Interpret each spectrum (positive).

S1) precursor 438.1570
{104.107, 35}
{147.115, 23}
{200.024, 37}
{217.068, 256} C7H14NaO6+
{218.071, 23}
{226.069, 57} C8H13NNaO5+
{244.044, 33}
{244.056, 51}
{244.079, 999} C8H15NNaO6+ loss of C7H14O6
{245.082, 104}
{258.094, 35}
Best ion formula, uncertain: C15H29NNaO12+. Another ion of the same compound would help confirm this. It comes off at 0.4 min.

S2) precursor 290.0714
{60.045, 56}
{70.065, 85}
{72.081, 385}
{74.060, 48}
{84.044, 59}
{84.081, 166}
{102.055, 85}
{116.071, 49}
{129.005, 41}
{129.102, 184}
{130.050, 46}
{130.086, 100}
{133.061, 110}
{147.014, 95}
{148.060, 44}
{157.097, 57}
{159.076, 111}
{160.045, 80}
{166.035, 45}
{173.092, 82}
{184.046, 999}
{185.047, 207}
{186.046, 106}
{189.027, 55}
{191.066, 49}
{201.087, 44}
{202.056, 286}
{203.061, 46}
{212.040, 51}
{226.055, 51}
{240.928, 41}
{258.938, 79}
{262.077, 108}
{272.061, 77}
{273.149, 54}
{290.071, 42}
Precursor loses CO to 262.077. By mass alone: 102.055 C4H8NO2+, 84.081 C5H10N+, 84.044 C4H6NO+, 72.081 C4H10N+, 70.065 C4H8N+, 60.045 C2H6NO+. No formula scored well. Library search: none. It comes off at 0.4 min.

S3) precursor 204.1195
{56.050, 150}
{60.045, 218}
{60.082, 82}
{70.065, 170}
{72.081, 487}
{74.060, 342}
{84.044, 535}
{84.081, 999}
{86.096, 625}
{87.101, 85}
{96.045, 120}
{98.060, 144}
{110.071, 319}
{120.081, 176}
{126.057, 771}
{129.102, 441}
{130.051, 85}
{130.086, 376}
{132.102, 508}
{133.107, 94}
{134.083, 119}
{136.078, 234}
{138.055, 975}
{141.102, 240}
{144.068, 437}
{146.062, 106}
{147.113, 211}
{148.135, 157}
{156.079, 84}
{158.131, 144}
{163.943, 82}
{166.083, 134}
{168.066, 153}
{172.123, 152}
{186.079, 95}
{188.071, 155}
By mass alone: 60.082 C3H10N+. No formula scored well. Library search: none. It comes off at 0.9 min.

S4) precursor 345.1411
{70.065, 153} C4H8N+
{72.081, 999} C4H10N+
{73.085, 36}
{74.061, 32}
{84.044, 50} C4H6NO+
{84.082, 41} C5H10N+
{86.097, 182} C5H12N+
{87.056, 27}
{88.040, 28}
{102.092, 39}
{116.072, 39}
{118.088, 42}
{129.104, 27}
{130.052, 23}
{130.063, 80}
{132.103, 25}
{136.078, 28}
{143.120, 25}
{171.152, 29}
{183.043, 30}
{183.116, 28}
{185.092, 55} C8H13N2O3+ loss of C10H8O2
{187.090, 33}
{200.067, 121}
{201.054, 74} C12H9O3+ loss of C6H12N2O2
{210.054, 42} C13H8NO2+ loss of C5H13NO3
{217.155, 141}
{227.077, 182}
{228.138, 29}
{229.118, 143} C10H17N2O4+ loss of C8H4O
{229.159, 34}
{233.096, 28}
{281.125, 56}
{299.134, 123}
Best ion formula, uncertain: C18H21N2O5+. The call may need more than this one scan. It comes off at 1.4 min.
Candidates for C18H20N2O5 [M+H]+, with the chance of each: Tyr-Tyr, NC(Cc1ccc(O)cc1)C(=O)NC(Cc1ccc(O)cc1)C(=O)O: 28%; not listed: 72%

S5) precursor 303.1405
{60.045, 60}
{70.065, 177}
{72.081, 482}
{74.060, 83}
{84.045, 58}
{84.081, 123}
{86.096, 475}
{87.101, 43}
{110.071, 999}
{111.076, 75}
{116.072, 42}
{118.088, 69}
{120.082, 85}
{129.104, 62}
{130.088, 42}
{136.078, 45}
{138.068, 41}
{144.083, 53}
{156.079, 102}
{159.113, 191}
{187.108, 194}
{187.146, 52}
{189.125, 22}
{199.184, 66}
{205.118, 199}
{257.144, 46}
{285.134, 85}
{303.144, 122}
By mass alone: 86.096 C5H12N+, 84.081 C5H10N+, 84.045 C4H6NO+, 74.060 C3H8NO+, 72.081 C4H10N+, 70.065 C4H8N+, 60.045 C2H6NO+. No formula scored well. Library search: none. It comes off at 1.6 min.

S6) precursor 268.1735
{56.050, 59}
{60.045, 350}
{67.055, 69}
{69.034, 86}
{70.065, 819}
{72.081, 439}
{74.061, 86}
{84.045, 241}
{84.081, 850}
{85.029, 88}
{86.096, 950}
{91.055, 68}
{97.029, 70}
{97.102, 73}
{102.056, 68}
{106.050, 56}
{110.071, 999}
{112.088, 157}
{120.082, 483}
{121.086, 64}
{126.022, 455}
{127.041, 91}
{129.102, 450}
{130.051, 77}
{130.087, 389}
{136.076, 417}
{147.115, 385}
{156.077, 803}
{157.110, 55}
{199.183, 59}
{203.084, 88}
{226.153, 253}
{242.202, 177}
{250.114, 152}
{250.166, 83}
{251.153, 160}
Likely formula C14H22N2O3 ([M+H]+, ion C14H23N2O3+). The selected precursor is its M+1 isotope peak. It comes off at 1.6 min.

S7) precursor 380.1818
{56.050, 39}
{60.045, 45} C2H6NO+
{70.065, 183} C4H8N+
{72.081, 893} C4H10N+
{74.060, 278} C3H8NO+
{84.044, 92} C4H6NO+
{84.081, 74} C5H10N+
{86.097, 274} C5H12N+
{101.072, 39}
{102.056, 40}
{110.072, 79} C5H8N3+
{116.072, 41} C5H10NO2+
{120.081, 999} C8H10N+
{121.084, 80}
{128.107, 80} C7H14NO+
{129.066, 80} C5H9N2O2+
{129.103, 88} C6H13N2O+
{136.076, 94} C8H10NO+
{143.119, 37}
{150.057, 56}
{156.077, 99} C6H10N3O2+
{166.086, 119} C9H12NO2+
{171.077, 126} C7H11N2O3+
{173.129, 201} C8H17N2O2+
{182.081, 96} C9H12NO3+ loss of C9H14N2O3
{189.087, 86} C7H13N2O4+ loss of C11H13NO2
{201.124, 170} C9H17N2O3+ loss of C9H9NO3
{216.097, 74} C8H14N3O4+ loss of C10H12O2
{217.082, 131} C8H13N2O5+ loss of C10H13NO
{219.149, 428} C13H19N2O+ loss of C5H7NO5
{220.153, 80}
{237.127, 44} C17H17O+ loss of CH9N3O5
{247.148, 124}
{281.112, 130} C13H17N2O5+ loss of C5H9NO
{282.146, 42} C13H20N3O4+ loss of C5H6O2
{283.133, 56}
[M+H]+ of C18H25N3O6; probably Val-Phe-Asp, CC(C)C(N)C(=O)NC(Cc1ccccc1)C(=O)NC(CC(=O)O)C(=O)O or a near isomer. It comes off at 1.7 min.
Candidates for C18H25N3O6 [M+H]+, with the chance of each: Val-Phe-Asp, CC(C)C(N)C(=O)NC(Cc1ccccc1)C(=O)NC(CC(=O)O)C(=O)O: 70%; not listed: 30%

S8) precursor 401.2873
{60.056, 92}
{70.065, 414} C4H8N+
{72.081, 247} C4H10N+
{84.044, 56} C4H6NO+
{84.081, 61} C5H10N+
{86.096, 999} C5H12N+
{87.100, 44}
{102.055, 44} C4H8NO2+
{110.071, 48} C5H8N3+
{112.087, 40} C5H10N3+
{115.087, 60} C5H11N2O+
{116.071, 116} C5H10NO2+
{129.102, 55} C6H13N2O+
{130.098, 40} C5H12N3O+
{136.076, 36}
{143.118, 79} C7H15N2O+
{156.077, 44} C6H10N3O2+
{156.113, 95} C7H14N3O+
{157.134, 32}
{158.092, 111} C6H12N3O2+
{171.113, 66} C8H15N2O2+
{175.119, 715} C6H15N4O2+
{176.123, 52}
{187.108, 30}
{199.181, 249} C11H23N2O+
{200.184, 38}
{214.119, 34}
{217.083, 40}
{217.118, 118}
{227.176, 68} C12H23N2O2+ loss of C6H14N4O2
{229.154, 74} C11H21N2O3+ loss of C7H16N4O
{231.099, 33}
{271.176, 100} C12H23N4O3+ loss of C6H14N2O
{288.203, 31}
{384.261, 32}
{401.287, 993} C18H37N6O4+ (precursor)
[M+H]+ of C18H36N6O4; probably leucylisoleucylarginine, CCC(C)C(NC(=O)C(N)CC(C)C)C(=O)NC(CCCN=C(N)N)C(=O)O or a near isomer. Likely class: Polypeptides. A better scan would help confirm this. It comes off at 1.7 min.
Candidates for C18H36N6O4 [M+H]+, with the chance of each: leucylleucylarginine, CC(C)CC(N)C(=O)NC(CC(C)C)C(=O)NC(CCCN=C(N)N)C(=O)O: 11%; leucylisoleucylarginine, CCC(C)C(NC(=O)C(N)CC(C)C)C(=O)NC(CCCN=C(N)N)C(=O)O: 5%; not listed: 84%

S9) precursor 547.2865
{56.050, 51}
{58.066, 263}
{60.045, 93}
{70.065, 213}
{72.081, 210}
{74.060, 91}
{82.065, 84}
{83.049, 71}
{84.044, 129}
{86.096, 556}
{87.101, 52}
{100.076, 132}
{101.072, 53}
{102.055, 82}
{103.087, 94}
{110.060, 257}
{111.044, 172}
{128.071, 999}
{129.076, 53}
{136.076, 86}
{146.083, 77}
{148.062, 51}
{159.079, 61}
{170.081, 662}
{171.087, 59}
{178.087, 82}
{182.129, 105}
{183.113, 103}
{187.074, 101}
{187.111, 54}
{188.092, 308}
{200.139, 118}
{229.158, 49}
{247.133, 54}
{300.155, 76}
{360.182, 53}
By mass alone: 103.087 C4H11N2O+, 102.055 C4H8NO2+, 101.072 C4H9N2O+, 86.096 C5H12N+, 84.044 C4H6NO+, 82.065 C5H8N+, 74.060 C3H8NO+, 72.081 C4H10N+, 70.065 C4H8N+, 60.045 C2H6NO+, 58.066 C3H8N+, 56.050 C3H6N+. No formula scored well. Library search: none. It comes off at 1.8 min.

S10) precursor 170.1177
{55.055, 173} C4H7+ loss of C5H9NO2
{67.054, 133} C5H7+ loss of C4H9NO2
{69.070, 81} C5H9+ loss of C4H7NO2
{72.045, 609} C3H6NO+ loss of C6H10O
{72.081, 274} C4H10N+ loss of C5H6O2
{79.054, 70} C6H7+ loss of C3H9NO2
{81.070, 35}
{83.086, 291} C6H11+ loss of C3H5NO2
{84.082, 49} C5H10N+ loss of C4H6O2
{85.065, 37}
{86.061, 46} C4H8NO+ loss of C5H8O
{86.096, 155} C5H12N+ loss of C4H4O2
{88.953, 41}
{89.071, 999}
{93.070, 81} C7H9+ loss of C2H7NO2
{95.086, 82} C7H11+ loss of C2H5NO2
{97.101, 195} C7H13+ loss of C2H3NO2
{107.085, 199} C8H11+ loss of CH5NO2
{107.951, 32}
{109.101, 152} C8H13+ loss of CH3NO2
{109.960, 39}
{110.060, 71} C6H8NO+ loss of C3H8O
{110.097, 119} C7H12N+ loss of C2H4O2
{111.080, 111} C7H11O+ loss of C2H5NO
{124.112, 101} C8H14N+ loss of CH2O2
{125.096, 253} C8H13O+ loss of CH3NO
{125.963, 39}
{130.966, 111}
{135.081, 77} C9H11O+ loss of H2O + NH3
{138.092, 189} C8H12NO+ loss of CH4O
{140.109, 57}
{142.124, 55}
{143.119, 45}
{148.977, 248}
{153.093, 60}
{170.117, 198} C9H16NO2+ (precursor)
The ion is C9H16NO2+. It comes off at 2.3 min.

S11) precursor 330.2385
{55.055, 24}
{70.065, 25}
{72.081, 999} C4H10N+
{73.084, 51}
{84.081, 23}
{86.096, 137} C5H12N+
{132.102, 40}
{171.149, 705} C9H19N2O+ loss of C7H13NO3
{172.153, 80}
{173.128, 79} C8H17N2O2+ loss of C8H15NO2
{185.165, 38}
{199.144, 302} C10H19N2O2+ loss of C6H13NO2
{200.148, 42}
{231.170, 61} C11H23N2O3+ loss of C5H9NO
Likely formula C16H31N3O4 ([M+H]+, ion C16H32N3O4+). It comes off at 2.3 min.
Candidates for C16H31N3O4 [M+H]+, with the chance of each: Val-Val-Leu, CC(C)CC(NC(=O)C(NC(=O)C(N)C(C)C)C(C)C)C(=O)O: 29%; Val-Val-Ile, CCC(C)C(NC(=O)C(NC(=O)C(N)C(C)C)C(C)C)C(=O)O: 18%; not listed: 53%

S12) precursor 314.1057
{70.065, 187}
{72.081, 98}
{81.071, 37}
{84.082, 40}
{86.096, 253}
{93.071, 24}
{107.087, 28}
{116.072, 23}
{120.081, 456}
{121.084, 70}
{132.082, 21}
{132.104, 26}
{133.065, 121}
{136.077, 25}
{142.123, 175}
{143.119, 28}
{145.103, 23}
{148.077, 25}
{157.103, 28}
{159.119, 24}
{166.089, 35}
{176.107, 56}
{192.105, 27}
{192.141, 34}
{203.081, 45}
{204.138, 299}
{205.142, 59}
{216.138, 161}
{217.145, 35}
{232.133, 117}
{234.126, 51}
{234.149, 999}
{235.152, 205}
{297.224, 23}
Precursor loses SO3 to 234.149. Candidate ion formulas, none certain: C14H20NO5S+ (84% of fragment height). If right, neutral C14H19NO5S, [M+H]+. If C14H20NO5S+: assigned ions: 234.149 C14H20NO2+, 232.133 C14H18NO2+, 216.138 C14H18NO+, 204.138 C13H18NO+, 176.107 C11H14NO+, 142.123 C8H16NO+, 133.065 C9H9O+, 120.081 C8H10N+, 86.096 C5H12N+, 84.082 C5H10N+, 72.081 C4H10N+, 70.065 C4H8N+. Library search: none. It comes off at 2.6 min.

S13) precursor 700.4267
{70.065, 933} C4H8N+
{71.069, 49}
{72.081, 539} C4H10N+
{74.060, 123} C3H8NO+
{86.096, 633} C5H12N+
{120.082, 55}
{132.102, 59} C6H14NO2+
{136.076, 88} C8H10NO+
{157.097, 211} C7H13N2O2+
{157.133, 114} C8H17N2O+
{167.082, 62} C8H11N2O2+
{169.133, 999} C9H17N2O+
{170.137, 110}
{185.092, 319} C8H13N2O3+
{185.128, 211} C9H17N2O2+
{187.144, 57} C9H19N2O2+
{197.129, 576} C10H17N2O2+
{198.132, 63}
{201.123, 130} C9H17N2O3+
{209.095, 48} C15H13O+
{215.139, 75} C10H19N2O3+
{233.149, 300}
{238.155, 58} C12H20N3O2+
{254.151, 57} C12H20N3O3+
{266.149, 189} C13H20N3O3+
{272.160, 74}
{280.169, 84} C19H22NO+
{284.165, 164} C18H22NO2+
{298.175, 219}
{367.205, 57}
{385.215, 47}
{411.261, 65}
{429.270, 392}
{430.274, 79}
{468.282, 76}
{516.305, 80} C23H42N5O8+ loss of C9H16N2O2
Likely formula C32H57N7O10 ([M+H]+, ion C32H58N7O10+). A better scan would help confirm this. It comes off at 2.7 min.

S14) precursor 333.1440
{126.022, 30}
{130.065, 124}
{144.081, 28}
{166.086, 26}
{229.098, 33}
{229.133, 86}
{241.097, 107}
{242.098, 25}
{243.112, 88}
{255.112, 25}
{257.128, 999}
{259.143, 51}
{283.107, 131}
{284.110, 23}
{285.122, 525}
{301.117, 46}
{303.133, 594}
Precursor loses CH2O to 303.133, C8H13NO5 to 130.065. By mass alone: 130.065 C9H8N+. Candidate ion formulas, none certain: C17H21N2O5+ (95% of fragment height). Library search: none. It comes off at 3.1 min.

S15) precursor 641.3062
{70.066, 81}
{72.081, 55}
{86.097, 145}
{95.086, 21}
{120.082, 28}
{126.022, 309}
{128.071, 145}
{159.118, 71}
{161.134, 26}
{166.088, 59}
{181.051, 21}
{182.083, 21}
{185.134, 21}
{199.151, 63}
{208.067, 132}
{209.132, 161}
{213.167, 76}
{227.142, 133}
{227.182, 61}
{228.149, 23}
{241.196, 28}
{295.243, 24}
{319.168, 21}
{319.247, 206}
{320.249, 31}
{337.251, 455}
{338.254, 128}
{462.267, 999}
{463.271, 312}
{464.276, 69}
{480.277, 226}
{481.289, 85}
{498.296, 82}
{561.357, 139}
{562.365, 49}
By mass alone: 86.097 C5H12N+, 72.081 C4H10N+, 70.066 C4H8N+. No formula scored well. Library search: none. It comes off at 3.2 min.

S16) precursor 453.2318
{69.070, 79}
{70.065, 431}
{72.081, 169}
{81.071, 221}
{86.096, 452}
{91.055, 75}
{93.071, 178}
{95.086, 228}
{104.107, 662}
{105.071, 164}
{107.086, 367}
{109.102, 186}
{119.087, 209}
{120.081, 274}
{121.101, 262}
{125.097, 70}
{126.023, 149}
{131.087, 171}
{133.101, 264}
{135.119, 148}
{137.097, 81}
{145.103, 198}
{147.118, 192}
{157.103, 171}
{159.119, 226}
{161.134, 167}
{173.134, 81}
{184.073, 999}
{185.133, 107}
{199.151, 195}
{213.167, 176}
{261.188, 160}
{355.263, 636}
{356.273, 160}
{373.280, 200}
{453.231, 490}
By mass alone: 137.097 C9H13O+, 133.101 C10H13+, 125.097 C8H13O+, 121.101 C9H13+, 120.081 C8H10N+, 119.087 C9H11+, 109.102 C8H13+, 107.086 C8H11+, 105.071 C8H9+, 104.107 C5H14NO+, 95.086 C7H11+, 93.071 C7H9+, 91.055 C7H7+, 86.096 C5H12N+, 81.071 C6H9+, 72.081 C4H10N+, 70.065 C4H8N+, 69.070 C5H9+. No formula scored well. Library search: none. It comes off at 3.2 min.

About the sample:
Sample origin: Mus musculus
Acquired on: Q-Exactive
Preparation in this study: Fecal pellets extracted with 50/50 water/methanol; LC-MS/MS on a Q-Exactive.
This injection: dose: 4 weeks; treatment: intermittent hypoxia (IHH); extract: 50/50 water/methanol; cage: 10; time: collection 8; genotype: LDLR knockout; medium: high-fat diet; material: feces; setting: In chamber; latitude and longitude as deposited: 32.84 N, 117.26 W
Dataset: Mouse Fecal Metabolites
